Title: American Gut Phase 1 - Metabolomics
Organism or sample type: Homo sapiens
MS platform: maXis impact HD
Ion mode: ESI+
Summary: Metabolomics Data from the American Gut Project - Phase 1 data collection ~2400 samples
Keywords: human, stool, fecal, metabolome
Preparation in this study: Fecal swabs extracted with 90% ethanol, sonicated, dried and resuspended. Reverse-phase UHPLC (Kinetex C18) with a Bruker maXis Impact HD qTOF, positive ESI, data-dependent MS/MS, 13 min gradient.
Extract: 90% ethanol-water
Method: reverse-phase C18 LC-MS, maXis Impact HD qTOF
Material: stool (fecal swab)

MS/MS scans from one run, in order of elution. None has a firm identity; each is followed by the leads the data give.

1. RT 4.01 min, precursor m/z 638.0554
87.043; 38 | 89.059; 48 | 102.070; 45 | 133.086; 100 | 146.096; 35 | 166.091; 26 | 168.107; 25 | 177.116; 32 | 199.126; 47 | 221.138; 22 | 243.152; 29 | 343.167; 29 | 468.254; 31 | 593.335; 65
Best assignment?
Small ions: 133.086 C6H13O3+, 89.059 C4H9O2+. Formula: undetermined. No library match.

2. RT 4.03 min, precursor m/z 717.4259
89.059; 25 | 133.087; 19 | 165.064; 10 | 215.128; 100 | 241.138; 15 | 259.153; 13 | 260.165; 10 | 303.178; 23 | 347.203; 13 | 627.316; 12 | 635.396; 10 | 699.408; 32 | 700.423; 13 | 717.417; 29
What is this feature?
Ion C33H65O16+, likely [M+H]+ of C33H64O16; structure open. This scan alone may not settle the call. Confidence 0.89.
Peak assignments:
m/z 215.128 C11H19O4+
m/z 133.087 C6H13O3+
m/z 89.059 C4H9O2+
Ranked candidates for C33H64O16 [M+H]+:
O=C(O)CCCCCCCC(=O)OCCOCCOCCOCCOCCOCCOCCOCCOCCOCCOCCOCCO (in silico): 17%
none of these: 83%

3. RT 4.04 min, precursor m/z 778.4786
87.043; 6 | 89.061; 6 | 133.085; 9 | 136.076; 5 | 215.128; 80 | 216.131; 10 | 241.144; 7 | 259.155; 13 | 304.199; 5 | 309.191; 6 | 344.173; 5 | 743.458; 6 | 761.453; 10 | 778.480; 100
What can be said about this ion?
Ion C35H72NO17+, likely [M+NH4]+ of C35H68O17; structure open. This scan alone may not settle the call. Confidence 0.87.
Peak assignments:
m/z 778.480 C35H72NO17+ (precursor)
m/z 761.453 C35H69O17+
m/z 344.173 C16H26NO7+
m/z 309.191 C14H29O7+
m/z 259.155 C13H23O5+
m/z 241.144 C13H21O4+
m/z 215.128 C11H19O4+
Ranked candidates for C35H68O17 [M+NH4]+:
O=C(O)CCCCCCCC(=O)OCCOCCOCCOCCOCCOCCOCCOCCOCCOCCOCCOCCOCCO (in silico): 17%
none of these: 83%

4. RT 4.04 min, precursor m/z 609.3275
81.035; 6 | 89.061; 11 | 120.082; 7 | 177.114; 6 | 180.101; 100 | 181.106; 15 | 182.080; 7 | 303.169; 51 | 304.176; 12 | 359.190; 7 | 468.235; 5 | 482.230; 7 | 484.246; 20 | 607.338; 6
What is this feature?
Ion C33H45N4O7+, likely [M+H]+ of C33H44N4O7; structure open. Likely class: Tetrapyrroles and derivatives. This scan alone may not settle the call. Confidence 0.77.
Peak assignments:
m/z 484.246 C26H34N3O6+
m/z 482.230 C26H32N3O6+
m/z 304.176 C14H26NO6+
m/z 180.101 C8H12N4O+•
Ranked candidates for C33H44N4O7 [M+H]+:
CCC1=C(C)C(Cc2[nH]c(Cc3[nH]c(CC4NC(=O)C(C)=C4CCO)c(C)c3CCC(=O)O)c(CCC(=O)O)c2C)NC1=O: 22%
CC=C1C(=O)NC(Cc2[nH]c(Cc3[nH]c(=CC4NC(=O)C(C)C4CC)c(=CO)c3CCC(=O)O)c(CCC(=O)O)c2C)C1C: 3%
CCC1C(=O)NC(Cc2[nH]c(Cc3[nH]c(C=C4NC(=O)C(C)C4CC)c(C)c3CCC(=O)O)c(CCC(=O)O)c2C)C1=CO: 3%
none of these: 72%

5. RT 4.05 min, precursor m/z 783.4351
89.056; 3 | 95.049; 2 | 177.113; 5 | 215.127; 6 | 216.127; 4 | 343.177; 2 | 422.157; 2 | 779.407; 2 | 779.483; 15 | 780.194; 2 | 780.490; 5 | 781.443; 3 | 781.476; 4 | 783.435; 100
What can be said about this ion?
Ion formula C35H68NaO17+; adduct and structure open. Another ion of the same compound would help confirm this.

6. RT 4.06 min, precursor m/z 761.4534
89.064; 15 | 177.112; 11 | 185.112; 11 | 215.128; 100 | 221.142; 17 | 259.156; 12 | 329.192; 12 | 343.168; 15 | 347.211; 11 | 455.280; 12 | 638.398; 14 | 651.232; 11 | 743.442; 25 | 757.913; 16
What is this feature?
Ion C35H69O17+, likely [M+H]+ of C35H68O17; structure open. This scan alone may not settle the call. Confidence 0.87.
Peak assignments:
m/z 743.442 C35H67O16+
m/z 215.128 C11H19O4+
m/z 177.112 C8H17O4+
Ranked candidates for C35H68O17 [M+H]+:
O=C(O)CCCCCCCC(=O)OCCOCCOCCOCCOCCOCCOCCOCCOCCOCCOCCOCCOCCO (in silico): 15%
none of these: 85%

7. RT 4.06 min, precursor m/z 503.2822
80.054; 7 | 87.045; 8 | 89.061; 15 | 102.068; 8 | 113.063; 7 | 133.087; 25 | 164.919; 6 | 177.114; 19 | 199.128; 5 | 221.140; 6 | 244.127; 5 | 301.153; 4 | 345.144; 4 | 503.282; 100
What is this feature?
Ion formula probably C23H44NaO10+. Another ion of the same compound would help confirm this.

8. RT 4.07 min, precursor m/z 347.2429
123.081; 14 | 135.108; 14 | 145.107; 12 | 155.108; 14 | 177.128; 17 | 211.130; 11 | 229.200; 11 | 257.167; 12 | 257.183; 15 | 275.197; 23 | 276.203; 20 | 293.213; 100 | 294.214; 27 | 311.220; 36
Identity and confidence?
Ion C18H35O6+, likely [M+H]+ of C18H34O6; structure open.

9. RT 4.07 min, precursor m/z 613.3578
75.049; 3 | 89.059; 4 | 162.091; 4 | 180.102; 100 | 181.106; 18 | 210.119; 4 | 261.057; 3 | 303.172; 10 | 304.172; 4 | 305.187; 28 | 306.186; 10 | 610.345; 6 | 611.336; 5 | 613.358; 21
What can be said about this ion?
Ion formula probably C33H49N4O7+. Confidence 0.70.
Peak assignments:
m/z 613.358 C33H49N4O7+ (precursor)
m/z 306.186 C21H24NO+
m/z 305.187 C17H25N2O3+
m/z 303.172 C17H23N2O3+
m/z 180.102 C10H14NO2+

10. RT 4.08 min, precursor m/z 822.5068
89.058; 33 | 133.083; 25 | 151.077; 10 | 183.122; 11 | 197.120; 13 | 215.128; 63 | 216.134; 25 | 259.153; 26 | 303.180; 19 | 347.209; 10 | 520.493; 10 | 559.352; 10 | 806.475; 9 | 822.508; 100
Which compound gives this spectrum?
Ion formula C37H76NO18+; adduct and structure open. This scan alone may not settle the call.

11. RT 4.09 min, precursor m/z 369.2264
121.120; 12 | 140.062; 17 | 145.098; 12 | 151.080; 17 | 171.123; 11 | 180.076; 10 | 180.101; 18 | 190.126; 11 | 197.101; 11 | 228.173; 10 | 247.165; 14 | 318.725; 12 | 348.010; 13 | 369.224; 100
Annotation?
Ion formula probably C18H34NaO6+. Another ion of the same compound would help confirm this.

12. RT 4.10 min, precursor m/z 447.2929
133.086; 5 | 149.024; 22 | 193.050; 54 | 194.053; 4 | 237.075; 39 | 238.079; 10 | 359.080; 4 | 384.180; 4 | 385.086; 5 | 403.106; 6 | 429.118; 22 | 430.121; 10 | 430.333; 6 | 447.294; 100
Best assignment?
Ion formula probably C21H44NaO8+. Another ion of the same compound would help confirm this.

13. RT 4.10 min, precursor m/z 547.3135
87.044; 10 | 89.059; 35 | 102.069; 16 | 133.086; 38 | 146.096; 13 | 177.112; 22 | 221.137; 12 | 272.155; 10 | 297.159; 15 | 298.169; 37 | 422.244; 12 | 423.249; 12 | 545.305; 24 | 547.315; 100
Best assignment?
Ion formula probably C27H47O11+. This scan alone may not settle the call.

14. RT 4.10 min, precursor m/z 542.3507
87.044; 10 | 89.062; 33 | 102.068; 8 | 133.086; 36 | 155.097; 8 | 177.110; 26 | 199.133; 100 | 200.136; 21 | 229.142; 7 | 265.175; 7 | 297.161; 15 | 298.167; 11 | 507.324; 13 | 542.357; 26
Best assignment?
Small ions: 133.086 C6H13O3+, 87.044 C4H7O2+. Formula: undetermined. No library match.

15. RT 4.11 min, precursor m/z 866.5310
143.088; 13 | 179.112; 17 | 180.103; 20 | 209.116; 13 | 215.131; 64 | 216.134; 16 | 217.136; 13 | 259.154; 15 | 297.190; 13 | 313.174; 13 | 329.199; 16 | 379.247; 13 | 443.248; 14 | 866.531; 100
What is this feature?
Ion formula C39H80NO19+; adduct and structure open. This scan alone may not settle the call.

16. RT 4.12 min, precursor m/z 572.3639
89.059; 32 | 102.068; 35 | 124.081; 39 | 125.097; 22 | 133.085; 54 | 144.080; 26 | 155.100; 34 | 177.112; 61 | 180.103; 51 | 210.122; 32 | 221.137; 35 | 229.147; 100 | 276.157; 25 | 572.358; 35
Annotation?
Ion formula probably C26H54NO12+. Confidence 0.53.
Peak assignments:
m/z 229.147 C15H19NO+•
m/z 180.103 C10H14NO2+
m/z 177.112 C8H17O4+
m/z 133.085 C6H13O3+
m/z 125.097 C8H13O+
m/z 89.059 C4H9O2+

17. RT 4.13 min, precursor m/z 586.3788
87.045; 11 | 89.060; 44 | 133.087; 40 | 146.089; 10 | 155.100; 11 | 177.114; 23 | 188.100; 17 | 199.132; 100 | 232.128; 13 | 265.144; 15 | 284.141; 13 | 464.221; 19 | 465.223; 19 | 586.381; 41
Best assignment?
Ion C27H56NO12+, likely [M+NH4]+ of C27H52O12; structure open. This scan alone may not settle the call. Confidence 0.73.
Peak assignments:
m/z 586.381 C27H56NO12+ (precursor)
m/z 284.141 C18H20O3+•
m/z 265.144 C15H21O4+
m/z 199.132 C11H19O3+
m/z 133.087 C6H13O3+
m/z 89.060 C4H9O2+

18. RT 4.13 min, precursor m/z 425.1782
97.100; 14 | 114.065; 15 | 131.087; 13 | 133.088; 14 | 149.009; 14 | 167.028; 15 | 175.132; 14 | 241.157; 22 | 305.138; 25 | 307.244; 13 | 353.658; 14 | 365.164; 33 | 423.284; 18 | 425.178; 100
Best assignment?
Ion formula probably C19H30NaO9+. This scan alone may not settle the call.

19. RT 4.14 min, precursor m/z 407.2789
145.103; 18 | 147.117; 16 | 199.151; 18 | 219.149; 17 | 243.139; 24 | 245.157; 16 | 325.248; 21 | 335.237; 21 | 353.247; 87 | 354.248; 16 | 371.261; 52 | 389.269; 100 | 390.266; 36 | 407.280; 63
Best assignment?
Ion formula C24H39O5+; adduct and structure open. This scan alone may not settle the call.

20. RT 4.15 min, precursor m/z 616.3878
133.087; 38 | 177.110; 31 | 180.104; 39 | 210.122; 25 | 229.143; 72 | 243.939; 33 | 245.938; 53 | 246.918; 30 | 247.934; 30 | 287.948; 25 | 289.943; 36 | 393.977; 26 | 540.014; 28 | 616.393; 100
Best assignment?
Ion formula probably C28H58NO13+. This scan alone may not settle the call. Much of the strong signal is not assigned to this ion.

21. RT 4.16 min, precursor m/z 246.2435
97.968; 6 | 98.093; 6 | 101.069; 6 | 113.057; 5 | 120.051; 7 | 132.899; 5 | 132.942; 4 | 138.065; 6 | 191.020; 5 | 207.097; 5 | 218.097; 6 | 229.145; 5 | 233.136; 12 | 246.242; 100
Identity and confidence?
Ion formula probably C14H32NO2+. This scan alone may not settle the call.

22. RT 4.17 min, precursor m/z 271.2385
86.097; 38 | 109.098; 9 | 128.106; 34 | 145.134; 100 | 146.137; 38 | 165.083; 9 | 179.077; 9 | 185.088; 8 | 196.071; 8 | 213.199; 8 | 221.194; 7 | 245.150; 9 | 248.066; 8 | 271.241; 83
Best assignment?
Small ions: 145.134 C7H17N2O+, 86.097 C5H12N+. Formula: undetermined. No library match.

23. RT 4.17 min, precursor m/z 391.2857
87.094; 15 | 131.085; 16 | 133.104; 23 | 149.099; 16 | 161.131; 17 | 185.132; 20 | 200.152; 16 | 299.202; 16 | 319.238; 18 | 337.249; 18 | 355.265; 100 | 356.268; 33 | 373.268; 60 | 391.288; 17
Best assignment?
Ion formula C24H39O4+; adduct and structure open.

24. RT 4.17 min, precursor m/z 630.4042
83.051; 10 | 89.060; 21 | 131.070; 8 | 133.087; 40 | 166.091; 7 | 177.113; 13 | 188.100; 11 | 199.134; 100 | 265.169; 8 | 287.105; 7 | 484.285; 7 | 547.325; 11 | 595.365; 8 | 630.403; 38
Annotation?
Ion C29H60NO13+, likely [M+NH4]+ of C29H56O13; structure open. This scan alone may not settle the call. Confidence 0.75.
Peak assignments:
m/z 630.403 C29H60NO13+ (precursor)
m/z 199.134 C11H19O3+
m/z 177.113 C8H17O4+
m/z 133.087 C6H13O3+
m/z 131.070 C6H11O3+
m/z 89.060 C4H9O2+

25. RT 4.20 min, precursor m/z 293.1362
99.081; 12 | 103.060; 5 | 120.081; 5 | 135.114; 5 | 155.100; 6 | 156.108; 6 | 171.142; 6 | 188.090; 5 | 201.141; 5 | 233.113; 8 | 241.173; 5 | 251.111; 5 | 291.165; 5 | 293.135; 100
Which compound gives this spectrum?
Small ions: 120.081 C8H10N+, 99.081 C6H11O+. Formula: undetermined. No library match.

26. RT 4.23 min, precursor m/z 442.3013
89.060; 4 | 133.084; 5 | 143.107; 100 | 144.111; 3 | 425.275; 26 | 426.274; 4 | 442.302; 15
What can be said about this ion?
[M+NH4]+ of C20H40O9, probably CCCCCC(=O)OCCOCCOCCOCCOCCOCCOCCO. Confidence 0.72.
Peak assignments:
m/z 442.302 C20H44NO9+ (precursor)
m/z 425.275 C20H41O9+
m/z 143.107 C8H15O2+
m/z 89.060 C4H9O2+
Ranked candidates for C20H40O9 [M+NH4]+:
CCCCCC(=O)OCCOCCOCCOCCOCCOCCOCCO: 72%
none of these: 28%

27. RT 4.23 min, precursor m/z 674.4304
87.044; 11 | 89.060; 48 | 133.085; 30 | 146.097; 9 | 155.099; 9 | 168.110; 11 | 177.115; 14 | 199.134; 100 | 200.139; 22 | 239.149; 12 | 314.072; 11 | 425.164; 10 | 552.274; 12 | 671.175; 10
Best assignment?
Ion formula probably C31H64NO14+. This scan alone may not settle the call. Confidence 0.76.
Peak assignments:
m/z 314.072 C9H16NO11+
m/z 239.149 C10H23O6+
m/z 199.134 C11H19O3+
m/z 177.115 C11H15NO+•
m/z 133.085 C6H13O3+
m/z 89.060 C4H9O2+
m/z 87.044 C4H7O2+

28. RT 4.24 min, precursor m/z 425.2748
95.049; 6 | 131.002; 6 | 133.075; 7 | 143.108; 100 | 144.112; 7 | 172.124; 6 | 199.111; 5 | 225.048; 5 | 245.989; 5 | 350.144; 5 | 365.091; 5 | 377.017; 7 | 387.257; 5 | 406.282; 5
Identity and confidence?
Ion C20H41O9+, likely [M+H]+ of C20H40O9; structure open. This scan alone may not settle the call. Confidence 0.75.
Peak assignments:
m/z 199.111 C14H15O+
m/z 143.108 C8H15O2+
m/z 95.049 C6H7O+

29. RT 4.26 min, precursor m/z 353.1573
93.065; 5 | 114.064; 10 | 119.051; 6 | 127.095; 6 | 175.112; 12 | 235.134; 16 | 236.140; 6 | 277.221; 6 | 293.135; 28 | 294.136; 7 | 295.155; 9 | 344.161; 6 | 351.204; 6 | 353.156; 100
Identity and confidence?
Ion formula probably C16H26NaO7+.
